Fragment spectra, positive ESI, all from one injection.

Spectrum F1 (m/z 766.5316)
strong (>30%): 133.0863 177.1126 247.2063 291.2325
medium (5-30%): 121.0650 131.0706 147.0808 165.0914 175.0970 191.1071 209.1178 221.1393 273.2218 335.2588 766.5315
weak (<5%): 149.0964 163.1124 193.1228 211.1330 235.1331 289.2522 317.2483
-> [M+NH4]+ of C39H72O13; a weak lead is CCCCCCCCCc1ccc(OCCOCCOCCOCCOCCOCCOCCOCCOCCOCCOCCOCCO)cc1 or something close to it. Estimated probability 0.53. tR 379 s.
Structure candidates for C39H72O13 [M+NH4]+, most likely first: CCCCCCCCCc1ccc(OCCOCCOCCOCCOCCOCCOCCOCCOCCOCCOCCOCCO)cc1 (0.36); CCC(C)CCC(CC)c1ccc(OCCOCCOCCOCCOCCOCCOCCOCCOCCOCCOCCOCCO)cc1 (0.04); CCCCCCC(C)(C)c1ccc(OCCOCCOCCOCCOCCOCCOCCOCCOCCOCCOCCOCCO)cc1 (0.03); none of these (0.57)
Annotated peaks: 121.0650 C8H9O+; 131.0706 C6H11O3+; 133.0863 C6H13O3+; 147.0808 C10H11O+; 149.0964 C10H13O+; 165.0914 C10H13O2+; 175.0970 C8H15O4+; 177.1126 C8H17O4+; 191.1071 C12H15O2+; 193.1228 C12H17O2+; 209.1178 C12H17O3+; 211.1330 C12H19O3+; 221.1393 C10H21O5+; 247.2063 C17H27O+; 273.2218 C19H29O+; 291.2325 C19H31O2+; 317.2483 C21H33O2+; 335.2588 C21H35O3+; 766.5315 C39H76NO13+ precursor

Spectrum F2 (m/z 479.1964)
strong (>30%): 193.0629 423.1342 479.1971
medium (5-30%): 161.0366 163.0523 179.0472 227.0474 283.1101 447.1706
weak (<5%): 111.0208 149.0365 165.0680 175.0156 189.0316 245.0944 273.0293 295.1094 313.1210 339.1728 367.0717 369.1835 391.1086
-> Ion formula probably C21H37O8P2+. Estimated probability 0.58. tR 371 s.
Annotated peaks: 111.0208 C2H8O3P+; 149.0365 C5H10O3P+; 161.0366 C6H10O3P+; 163.0523 C6H12O3P+; 165.0680 C6H14O3P+; 179.0472 C6H12O4P+; 189.0316 C7H10O4P+; 193.0629 C7H14O4P+; 227.0474 C10H12O4P+; 245.0944 C11H18O4P+; 273.0293 C7H15O7P2+; 283.1101 C14H20O4P+; 313.1210 C15H22O5P+; 367.0717 C13H21O8P2+; 369.1835 C19H30O5P+; 391.1086 C16H25O7P2+; 423.1342 C17H29O8P2+; 447.1706 C20H33O7P2+; 479.1971 C21H37O8P2+ precursor

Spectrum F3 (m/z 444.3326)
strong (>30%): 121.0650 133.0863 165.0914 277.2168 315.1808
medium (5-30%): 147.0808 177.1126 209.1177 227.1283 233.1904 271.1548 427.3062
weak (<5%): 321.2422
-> Likely CC(C)(C)CC(C)(C)c1ccc(OCCOCCOCCOCCOCCO)cc1 (C24H42O6, [M+NH4]+). Likely class: Benzene and substituted derivatives. Estimated probability 0.71. tR 371 s.
Structure candidates for C24H42O6 [M+NH4]+, most likely first: CC(C)(C)CC(C)(C)c1ccc(OCCOCCOCCOCCOCCO)cc1 (0.71); CCCCCC(C)(C)c1ccc(OCCOCCOCCOCCOCCO)cc1 (0.04); none of these (0.25)
Annotated peaks: 121.0650 C8H9O+; 147.0808 C10H11O+; 165.0914 C10H13O2+; 209.1177 C12H17O3+; 227.1283 C12H19O4+; 233.1904 C16H25O+ from *CCOc1ccc(C(C)(C)CC(C)(C)C)cc1; 271.1548 C14H23O5+; 315.1808 C16H27O6+ from *c1ccc(OCCOCCOCCOCCOCCO)cc1; 427.3062 C24H43O6+

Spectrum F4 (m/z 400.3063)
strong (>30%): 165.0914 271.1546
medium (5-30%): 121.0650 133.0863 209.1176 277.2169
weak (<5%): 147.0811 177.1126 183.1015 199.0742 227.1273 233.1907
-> [M+NH4]+ of C22H38O5; best candidate, uncertain: Triton X-45(n=4), CC(C)(C)CC(C)(C)c1ccc(OCCOCCOCCOCCO)cc1. Estimated probability 0.64. tR 373 s.
Structure candidates for C22H38O5 [M+NH4]+, most likely first: Triton X-45(n=4), CC(C)(C)CC(C)(C)c1ccc(OCCOCCOCCOCCO)cc1 (0.64); CCCCCC(C)(C)c1ccc(OCCOCCOCCOCCO)cc1 (0.04); none of these (0.32)
Annotated peaks: 121.0650 C8H9O+; 165.0914 C10H13O2+; 209.1176 C12H17O3+; 271.1546 C14H23O5+

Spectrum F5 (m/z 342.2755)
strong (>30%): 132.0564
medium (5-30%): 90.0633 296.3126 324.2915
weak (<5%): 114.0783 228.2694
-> Likely formula C18H35N3O3 ([M+H]+, ion C18H36N3O3+). This scan alone may not settle the call. Estimated probability 0.84. tR 370 s.
Structure candidates for C18H35N3O3 [M+H]+, most likely first: 2-[methyl-(N-tetradecanoylcarbamimidoyl)amino]acetic acid, CCCCCCCCCCCCCC(=O)N=C(N)N(C)CC(=O)O (0.18); none of these (0.82)
Annotated peaks: 132.0564 C7H6N3+

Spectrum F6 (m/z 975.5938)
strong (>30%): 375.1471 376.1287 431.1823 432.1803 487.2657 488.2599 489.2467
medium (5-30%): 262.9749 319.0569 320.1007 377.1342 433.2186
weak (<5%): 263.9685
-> Ion formula probably C58H87O8P2+. What was isolated is the M+2 isotope of that ion. Estimated probability 0.75. tR 365 s.

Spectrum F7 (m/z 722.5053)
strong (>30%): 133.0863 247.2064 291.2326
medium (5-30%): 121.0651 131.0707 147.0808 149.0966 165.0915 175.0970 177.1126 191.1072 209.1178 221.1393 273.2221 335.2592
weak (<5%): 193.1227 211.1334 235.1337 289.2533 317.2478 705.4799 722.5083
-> [M+NH4]+ of C37H68O12; a weak lead is CCCCCCCCCc1ccc(OCCOCCOCCOCCOCCOCCOCCOCCOCCOCCOCCO)cc1 or something close to it. Likely class: Phenol ethers. Estimated probability 0.53. tR 378 s.
Structure candidates for C37H68O12 [M+NH4]+, most likely first: CCCCCCCCCc1ccc(OCCOCCOCCOCCOCCOCCOCCOCCOCCOCCOCCO)cc1 (0.39); CCCCCCC(C)(C)c1ccc(OCCOCCOCCOCCOCCOCCOCCOCCOCCOCCOCCO)cc1 (0.05); CCC(C)CCC(CC)c1ccc(OCCOCCOCCOCCOCCOCCOCCOCCOCCOCCOCCO)cc1 (0.05); CCCCCC(C)(CC)c1ccc(OCCOCCOCCOCCOCCOCCOCCOCCOCCOCCOCCO)cc1 (0.04); none of these (0.47)
Annotated peaks: 121.0651 C8H9O+; 131.0707 C6H11O3+; 133.0863 C6H13O3+; 147.0808 C10H11O+; 149.0966 C10H13O+; 165.0915 C10H13O2+; 175.0970 C8H15O4+; 177.1126 C8H17O4+; 191.1072 C12H15O2+; 193.1227 C12H17O2+; 209.1178 C12H17O3+; 221.1393 C10H21O5+; 247.2064 C17H27O+; 273.2221 C19H29O+; 289.2533 C20H33O+; 291.2326 C19H31O2+; 317.2478 C21H33O2+; 335.2592 C21H35O3+; 722.5083 C37H72NO12+ precursor

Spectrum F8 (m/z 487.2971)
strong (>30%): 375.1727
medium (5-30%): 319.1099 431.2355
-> [M+H]+ of C29H43O4P; best candidate, uncertain: CC(C)(C)c1cc2c(c(C(C)(C)C)c1)OP(=O)(O)Oc1c(cc(C(C)(C)C)cc1C(C)(C)C)C2. Estimated probability 0.54. tR 367 s.
Structure candidates for C29H43O4P [M+H]+, most likely first: CC(C)(C)c1cc2c(c(C(C)(C)C)c1)OP(=O)(O)Oc1c(cc(C(C)(C)C)cc1C(C)(C)C)C2 (0.54); CC(C)(C)c1ccc2c(C(C)(C)C)c1Cc1c(C(C)(C)C)ccc(c1C(C)(C)C)OP(=O)(O)O2 (0.04); COP1(=O)Oc2c(cc(C(C)(C)C)cc2C(C)(C)C)-c2cc(C(C)(C)C)cc(C(C)(C)C)c2O1 (0.04); CC(C)(C)c1cc2c(c(C(C)(C)C)c1)Cc1c(cc(C(C)(C)C)cc1C(C)(C)C)OP(=O)(O)O2 (0.04); none of these (0.34)
Annotated peaks: 319.1099 C17H20O4P+; 375.1727 C21H28O4P+; 431.2355 C25H36O4P+

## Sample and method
Species: Homo sapiens
Mass spectrometer: LTQ Velos ETD
Method: lipidomics LC-MS/MS positive mode
Material: cerebrospinal fluid
Clinical group: reference population (no known metabolic disease)
Study: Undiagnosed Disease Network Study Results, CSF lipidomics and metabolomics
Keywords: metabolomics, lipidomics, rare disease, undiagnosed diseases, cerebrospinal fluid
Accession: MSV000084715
